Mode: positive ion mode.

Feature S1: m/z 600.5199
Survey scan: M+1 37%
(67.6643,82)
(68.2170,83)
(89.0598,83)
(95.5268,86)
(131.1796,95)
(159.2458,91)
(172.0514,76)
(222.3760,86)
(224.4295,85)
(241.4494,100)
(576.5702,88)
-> Composition C35H70NO6+; not identified further. A better scan would help confirm this. Much of the strong signal is not assigned to this ion. Retention 7.6 min. CE 23.

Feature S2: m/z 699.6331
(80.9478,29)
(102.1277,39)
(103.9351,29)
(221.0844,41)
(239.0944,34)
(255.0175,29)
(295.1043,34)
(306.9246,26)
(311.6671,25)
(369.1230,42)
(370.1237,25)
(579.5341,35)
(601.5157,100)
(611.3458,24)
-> Tentative composition C42H84NO6+. What was isolated is the M+1 isotope of that ion. The spectrum may be mixed. Retention 7.6 min. CE 23.

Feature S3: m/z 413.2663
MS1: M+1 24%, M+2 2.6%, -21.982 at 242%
(53.9123,1)
(71.8953,1)
(91.0390,1) C3H7O3+
(301.1411,9) C16H22NaO4+ (C8H16 lost)
(413.2661,100) C24H38NaO4+ (precursor)
-> Tentative composition C24H38NaO4+. (p = 0.68). Retention 7.6 min. CE 23.
Structure candidates for C24H38O4 [M+Na]+, most likely first: 0.07 Dioctyl Phthalate, CCCCCCCCOC(=O)c1ccccc1C(=O)OCCCCCCCC | 0.06 Diisooctyl phthalate, CC(C)CCCCCOC(=O)c1ccccc1C(=O)OCCCCCC(C)C | 0.87 something else

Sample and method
Organism or sample type: Homo sapiens
Acquired on: Thermo Orbitrap Exploris 240
Study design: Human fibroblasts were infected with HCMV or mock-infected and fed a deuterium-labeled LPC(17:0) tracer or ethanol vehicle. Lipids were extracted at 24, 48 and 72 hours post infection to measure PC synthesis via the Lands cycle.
Time: 48 hours post infection
Strain: HFF-hTERT fibroblasts
Material: cultured fibroblast cells
Treatment: HCMV infection (TB40/E-GFP)
Run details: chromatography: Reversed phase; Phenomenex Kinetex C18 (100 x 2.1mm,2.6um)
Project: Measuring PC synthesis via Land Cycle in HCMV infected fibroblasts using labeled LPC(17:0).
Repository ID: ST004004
